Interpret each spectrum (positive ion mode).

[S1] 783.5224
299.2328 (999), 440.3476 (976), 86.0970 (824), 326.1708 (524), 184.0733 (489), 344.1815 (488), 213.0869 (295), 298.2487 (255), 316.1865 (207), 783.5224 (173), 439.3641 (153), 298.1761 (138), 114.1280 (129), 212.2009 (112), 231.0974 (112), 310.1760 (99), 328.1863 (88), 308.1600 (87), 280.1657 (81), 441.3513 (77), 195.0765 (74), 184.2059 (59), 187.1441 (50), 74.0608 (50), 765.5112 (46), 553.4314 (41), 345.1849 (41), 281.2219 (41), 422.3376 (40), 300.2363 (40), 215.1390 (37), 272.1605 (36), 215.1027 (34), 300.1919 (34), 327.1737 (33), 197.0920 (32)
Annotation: By mass alone: 114.1280 C7H16N+, 86.0970 C5H12N+. Formula: undetermined. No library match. Retention time: 2542 s.

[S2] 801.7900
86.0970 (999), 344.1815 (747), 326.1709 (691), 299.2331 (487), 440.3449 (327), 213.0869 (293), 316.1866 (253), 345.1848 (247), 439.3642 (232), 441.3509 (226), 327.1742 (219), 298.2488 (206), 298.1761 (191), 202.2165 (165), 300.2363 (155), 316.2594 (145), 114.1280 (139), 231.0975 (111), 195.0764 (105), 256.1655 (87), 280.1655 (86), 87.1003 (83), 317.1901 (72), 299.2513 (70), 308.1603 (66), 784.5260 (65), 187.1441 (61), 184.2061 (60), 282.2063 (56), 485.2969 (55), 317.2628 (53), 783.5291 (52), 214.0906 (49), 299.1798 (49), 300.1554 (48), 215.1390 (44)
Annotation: By mass alone: 114.1280 C7H16N+, 86.0970 C5H12N+. Often a marker: 86.0970 (leucine or isoleucine immonium); isomers are possible. Formula: undetermined. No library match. Retention time: 2545 s.

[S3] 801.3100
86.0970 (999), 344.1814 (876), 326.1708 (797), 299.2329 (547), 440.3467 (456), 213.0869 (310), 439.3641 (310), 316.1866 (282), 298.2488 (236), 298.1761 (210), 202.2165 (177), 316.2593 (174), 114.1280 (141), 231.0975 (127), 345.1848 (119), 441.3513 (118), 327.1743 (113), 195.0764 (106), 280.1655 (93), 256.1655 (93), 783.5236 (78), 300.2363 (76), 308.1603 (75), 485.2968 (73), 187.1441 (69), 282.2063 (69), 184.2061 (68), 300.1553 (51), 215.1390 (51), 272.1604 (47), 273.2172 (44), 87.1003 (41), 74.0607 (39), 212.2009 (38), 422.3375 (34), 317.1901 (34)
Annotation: By mass alone: 114.1280 C7H16N+, 86.0970 C5H12N+. Often a marker: 86.0970 (leucine or isoleucine immonium); isomers are possible. Formula: undetermined. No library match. Retention time: 2546 s.

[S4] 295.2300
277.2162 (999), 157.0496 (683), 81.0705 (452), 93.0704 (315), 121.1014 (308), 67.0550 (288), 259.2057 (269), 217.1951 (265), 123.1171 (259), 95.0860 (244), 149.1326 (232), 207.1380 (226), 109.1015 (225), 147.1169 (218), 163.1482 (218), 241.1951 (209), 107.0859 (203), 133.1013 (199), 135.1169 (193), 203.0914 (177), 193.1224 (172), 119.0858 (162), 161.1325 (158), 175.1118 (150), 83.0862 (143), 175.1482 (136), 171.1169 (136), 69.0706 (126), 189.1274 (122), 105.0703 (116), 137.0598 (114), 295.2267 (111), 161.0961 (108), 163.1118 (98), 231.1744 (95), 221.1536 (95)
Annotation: By mass alone: 95.0860 C7H11+, 93.0704 C7H9+, 83.0862 C6H11+, 81.0705 C6H9+, 69.0706 C5H9+, 67.0550 C5H7+. Formula: undetermined. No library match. Retention time: 2549 s.

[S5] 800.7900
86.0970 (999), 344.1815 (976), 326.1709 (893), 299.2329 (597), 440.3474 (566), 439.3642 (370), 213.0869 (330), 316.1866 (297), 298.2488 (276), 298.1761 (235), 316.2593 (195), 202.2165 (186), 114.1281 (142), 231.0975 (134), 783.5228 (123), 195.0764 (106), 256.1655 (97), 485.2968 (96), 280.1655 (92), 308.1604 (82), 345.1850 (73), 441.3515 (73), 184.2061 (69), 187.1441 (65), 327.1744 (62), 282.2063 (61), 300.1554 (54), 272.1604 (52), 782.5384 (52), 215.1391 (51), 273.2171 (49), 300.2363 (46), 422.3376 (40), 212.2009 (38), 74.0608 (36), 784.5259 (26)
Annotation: By mass alone: 114.1281 C7H16N+, 86.0970 C5H12N+. Often a marker: 86.0970 (leucine or isoleucine immonium); isomers are possible. Formula: undetermined. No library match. Retention time: 2555 s.

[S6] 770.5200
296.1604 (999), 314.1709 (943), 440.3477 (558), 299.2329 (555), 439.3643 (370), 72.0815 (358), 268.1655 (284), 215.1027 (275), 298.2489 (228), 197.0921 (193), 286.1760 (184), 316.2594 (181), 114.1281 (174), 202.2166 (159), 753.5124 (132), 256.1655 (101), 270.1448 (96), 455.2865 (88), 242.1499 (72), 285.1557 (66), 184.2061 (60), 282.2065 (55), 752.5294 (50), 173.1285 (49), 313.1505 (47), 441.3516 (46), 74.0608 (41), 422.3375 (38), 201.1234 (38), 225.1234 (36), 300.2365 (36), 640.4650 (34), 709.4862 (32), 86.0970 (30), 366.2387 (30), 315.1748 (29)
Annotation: By mass alone: 114.1281 C7H16N+, 72.0815 C4H10N+. Formula: undetermined. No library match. Retention time: 2557 s.

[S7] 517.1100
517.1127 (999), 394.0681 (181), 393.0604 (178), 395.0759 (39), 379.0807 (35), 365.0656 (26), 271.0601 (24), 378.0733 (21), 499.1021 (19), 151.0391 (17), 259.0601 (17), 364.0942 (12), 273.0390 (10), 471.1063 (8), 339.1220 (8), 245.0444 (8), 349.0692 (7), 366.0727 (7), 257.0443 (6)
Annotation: Precursor loses H2O to 499.1021. Candidate ion formulas, none certain: C15H27N4O12P2+ 0.39; C22H26ClO12+ 0.19. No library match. Retention time: 2560 s.

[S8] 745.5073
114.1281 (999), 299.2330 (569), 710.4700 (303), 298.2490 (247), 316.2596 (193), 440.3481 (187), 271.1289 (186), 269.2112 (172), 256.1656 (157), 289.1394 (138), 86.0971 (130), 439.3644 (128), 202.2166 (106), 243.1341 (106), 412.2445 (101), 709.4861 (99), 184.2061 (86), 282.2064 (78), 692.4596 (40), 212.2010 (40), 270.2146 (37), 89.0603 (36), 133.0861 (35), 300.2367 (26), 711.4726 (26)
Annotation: C36H69N6O10+; most likely C36H68N6O10 as [M+H]+. No structure assigned. Likely class: Carboxylic acids and derivatives. Retention time: 2561 s.
Assigned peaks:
  710.4700: C36H64N5O9+ loss of H2O + NH3
  709.4861: C36H65N6O8+ loss of 2 H2O
  692.4596: C36H62N5O8+ loss of 2 H2O + NH3
  440.3481: C22H44N6O3+•
  439.3644: C24H47N4O3+
  316.2596: C16H34N3O3+
  298.2490: C16H32N3O2+
  271.1289: C12H19N2O5+
  269.2112: C16H29O3+
  256.1656: C12H22N3O3+
  243.1341: C11H19N2O4+
  202.2166: C12H28NO+
  184.2061: C12H26N+
  114.1281: C7H16N+
  86.0971: C5H12N+

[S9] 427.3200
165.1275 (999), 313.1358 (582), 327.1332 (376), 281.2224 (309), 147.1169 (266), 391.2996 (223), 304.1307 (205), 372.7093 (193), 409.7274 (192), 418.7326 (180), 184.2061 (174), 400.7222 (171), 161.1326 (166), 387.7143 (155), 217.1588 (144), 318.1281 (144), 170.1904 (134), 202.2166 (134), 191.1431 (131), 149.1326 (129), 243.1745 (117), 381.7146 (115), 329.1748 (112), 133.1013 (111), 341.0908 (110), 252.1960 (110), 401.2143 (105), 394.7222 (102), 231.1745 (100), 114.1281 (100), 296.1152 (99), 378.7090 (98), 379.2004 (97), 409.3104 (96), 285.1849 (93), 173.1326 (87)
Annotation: Best ion formula, uncertain: C28H43O3+. This scan alone may not settle the call. Some main peaks are unassigned, so the spectrum may be mixed. Retention time: 2562 s.

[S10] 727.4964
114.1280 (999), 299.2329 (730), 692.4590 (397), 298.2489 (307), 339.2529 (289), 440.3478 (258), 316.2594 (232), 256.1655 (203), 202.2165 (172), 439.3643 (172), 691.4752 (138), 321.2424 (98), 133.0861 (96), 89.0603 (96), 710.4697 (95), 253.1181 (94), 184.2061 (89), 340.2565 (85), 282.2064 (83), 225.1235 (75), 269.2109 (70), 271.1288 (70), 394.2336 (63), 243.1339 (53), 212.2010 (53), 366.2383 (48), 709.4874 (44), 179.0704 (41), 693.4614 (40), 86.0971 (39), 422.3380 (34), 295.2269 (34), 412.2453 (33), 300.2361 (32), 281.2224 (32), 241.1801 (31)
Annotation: Best ion formula, uncertain: C36H67N6O9+. Retention time: 2563 s.
Assigned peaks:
  710.4697: C36H64N5O9+ loss of NH3
  709.4874: C36H65N6O8+ loss of H2O
  691.4752: C36H63N6O7+ loss of 2 H2O
  440.3478: C22H44N6O3+•
  439.3643: C24H47N4O3+
  282.2064: C16H28NO3+
  271.1288: C12H19N2O5+
  243.1339: C11H19N2O4+
  225.1235: C11H17N2O3+
  212.2010: C13H26NO+
  202.2165: C12H28NO+
  184.2061: C12H26N+
  179.0704: C10H11O3+
  114.1280: C7H16N+

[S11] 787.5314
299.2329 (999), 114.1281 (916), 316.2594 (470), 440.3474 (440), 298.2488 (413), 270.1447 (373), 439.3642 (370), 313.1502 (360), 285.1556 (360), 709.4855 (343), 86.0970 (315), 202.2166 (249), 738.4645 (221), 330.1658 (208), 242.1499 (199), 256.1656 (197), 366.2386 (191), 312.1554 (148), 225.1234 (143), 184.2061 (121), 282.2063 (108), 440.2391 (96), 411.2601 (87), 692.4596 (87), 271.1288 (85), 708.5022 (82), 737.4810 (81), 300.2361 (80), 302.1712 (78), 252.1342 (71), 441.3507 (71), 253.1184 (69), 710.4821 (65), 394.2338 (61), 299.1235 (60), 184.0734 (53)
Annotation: Precursor loses C6H6 to 709.4855. By mass alone: 114.1281 C7H16N+, 86.0970 C5H12N+. Formula: undetermined. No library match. Retention time: 2564 s.

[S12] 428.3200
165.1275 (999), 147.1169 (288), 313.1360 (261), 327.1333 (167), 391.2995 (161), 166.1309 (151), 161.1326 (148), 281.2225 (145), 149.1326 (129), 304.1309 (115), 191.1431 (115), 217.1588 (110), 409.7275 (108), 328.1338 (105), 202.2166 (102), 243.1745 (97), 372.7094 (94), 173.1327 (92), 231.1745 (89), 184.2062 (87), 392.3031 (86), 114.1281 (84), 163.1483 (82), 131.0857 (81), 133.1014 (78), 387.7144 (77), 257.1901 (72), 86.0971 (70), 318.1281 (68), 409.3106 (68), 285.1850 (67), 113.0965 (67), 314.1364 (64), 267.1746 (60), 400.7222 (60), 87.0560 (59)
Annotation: By mass alone: 173.1327 C13H17+, 165.1275 C11H17O+, 163.1483 C12H19+, 161.1326 C12H17+, 149.1326 C11H17+, 147.1169 C11H15+, 133.1014 C10H13+, 131.0857 C10H11+, 114.1281 C7H16N+, 113.0965 C7H13O+, 87.0560 C3H7N2O+, 86.0971 C5H12N+. Candidate ion formulas, none certain: C24H46NO3S+ 0.24. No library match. Retention time: 2571 s.

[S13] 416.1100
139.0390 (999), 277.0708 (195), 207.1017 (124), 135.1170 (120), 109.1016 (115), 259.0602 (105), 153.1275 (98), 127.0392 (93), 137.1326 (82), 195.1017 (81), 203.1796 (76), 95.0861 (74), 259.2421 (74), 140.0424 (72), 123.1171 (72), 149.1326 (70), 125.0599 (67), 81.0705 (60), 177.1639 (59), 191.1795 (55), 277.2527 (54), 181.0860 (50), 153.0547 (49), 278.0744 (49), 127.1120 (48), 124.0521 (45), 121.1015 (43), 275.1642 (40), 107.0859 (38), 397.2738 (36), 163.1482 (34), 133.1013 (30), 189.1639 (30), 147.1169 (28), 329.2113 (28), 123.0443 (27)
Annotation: By mass alone: 153.1275 C10H17O+, 149.1326 C11H17+, 139.0390 C7H7O3+, 137.1326 C10H17+, 135.1170 C10H15+, 127.0392 C6H7O3+, 125.0599 C7H9O2+, 123.1171 C9H15+, 109.1016 C8H13+, 95.0861 C7H11+, 81.0705 C6H9+. Candidate ion formulas, none certain: C17H23NO9P+ 0.49; C14H23N3NaO8S+ 0.24. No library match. Retention time: 2574 s.

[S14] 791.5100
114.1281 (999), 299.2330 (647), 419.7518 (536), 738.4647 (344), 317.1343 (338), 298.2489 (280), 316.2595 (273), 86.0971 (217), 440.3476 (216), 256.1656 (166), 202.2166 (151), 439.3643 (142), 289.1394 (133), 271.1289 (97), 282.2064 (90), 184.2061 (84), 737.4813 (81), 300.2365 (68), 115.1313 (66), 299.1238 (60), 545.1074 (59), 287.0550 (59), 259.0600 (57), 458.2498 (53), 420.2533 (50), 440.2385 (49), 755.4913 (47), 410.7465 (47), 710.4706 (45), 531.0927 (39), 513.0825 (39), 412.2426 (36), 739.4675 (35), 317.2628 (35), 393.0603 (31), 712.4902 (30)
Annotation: By mass alone: 114.1281 C7H16N+, 86.0971 C5H12N+. Often a marker: 86.0971 (leucine or isoleucine immonium); isomers are possible. Formula: undetermined. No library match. Retention time: 2574 s.

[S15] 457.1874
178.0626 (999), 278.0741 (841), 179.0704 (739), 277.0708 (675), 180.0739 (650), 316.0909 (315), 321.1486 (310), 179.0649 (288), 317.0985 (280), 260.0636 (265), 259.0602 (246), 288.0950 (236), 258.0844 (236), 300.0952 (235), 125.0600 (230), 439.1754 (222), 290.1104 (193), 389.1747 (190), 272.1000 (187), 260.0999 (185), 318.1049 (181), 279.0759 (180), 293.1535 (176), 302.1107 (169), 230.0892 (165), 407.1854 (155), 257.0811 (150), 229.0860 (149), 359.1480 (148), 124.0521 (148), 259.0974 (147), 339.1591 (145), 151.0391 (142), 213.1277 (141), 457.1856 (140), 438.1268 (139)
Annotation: By mass alone: 125.0600 C7H9O2+. Formula: undetermined. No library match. Retention time: 2575 s.

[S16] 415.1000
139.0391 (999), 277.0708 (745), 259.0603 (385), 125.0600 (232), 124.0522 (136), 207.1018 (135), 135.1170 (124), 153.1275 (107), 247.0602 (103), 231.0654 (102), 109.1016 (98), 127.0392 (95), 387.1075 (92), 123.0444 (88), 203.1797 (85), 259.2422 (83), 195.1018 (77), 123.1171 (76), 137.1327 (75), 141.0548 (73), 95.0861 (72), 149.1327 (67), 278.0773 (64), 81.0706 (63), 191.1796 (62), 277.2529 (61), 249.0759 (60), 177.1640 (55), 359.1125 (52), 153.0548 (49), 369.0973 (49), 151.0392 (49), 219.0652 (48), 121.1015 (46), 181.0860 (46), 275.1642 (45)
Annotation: By mass alone: 153.1275 C10H17O+, 149.1327 C11H17+, 141.0548 C7H9O3+, 139.0391 C7H7O3+, 137.1327 C10H17+, 135.1170 C10H15+, 127.0392 C6H7O3+, 125.0600 C7H9O2+, 123.1171 C9H15+, 123.0444 C7H7O2+, 109.1016 C8H13+, 95.0861 C7H11+, 81.0706 C6H9+. Candidate ion formulas, none certain: C19H20NaO9+ 0.47; C16H19N2O11+ 0.27; C17H23N2O6S2+ 0.19. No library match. Retention time: 2581 s.

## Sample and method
Sample origin: Aspergillus nidulans
Instrument: Q Exactive
Preparation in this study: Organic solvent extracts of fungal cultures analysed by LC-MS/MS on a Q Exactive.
Genotype: rpdA knockdown
Extract: organic solvent extract
Strain: FGSC A4
Study: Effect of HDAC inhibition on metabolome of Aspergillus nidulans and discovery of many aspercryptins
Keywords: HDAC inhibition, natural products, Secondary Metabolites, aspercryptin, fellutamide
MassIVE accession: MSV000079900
